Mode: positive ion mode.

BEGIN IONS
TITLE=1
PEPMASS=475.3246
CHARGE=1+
81.070 7 C6H9+
93.070 6 C7H9+
95.086 7 C7H11+
107.086 8 C8H11+
109.101 6 C8H13+
121.101 6 C9H13+
125.096 8 C8H13O+
133.101 5 C10H13+
163.112 5 C11H15O+
475.324 100 precursor
END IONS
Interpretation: Ion formula probably C23H48NaO8+. Another ion of the same compound would help confirm this. Estimated probability 0.61. Elutes at 305 s.

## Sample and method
Sample origin: Homo sapiens
Mass spectrometer: Q Exactive
Material: skin swab
Data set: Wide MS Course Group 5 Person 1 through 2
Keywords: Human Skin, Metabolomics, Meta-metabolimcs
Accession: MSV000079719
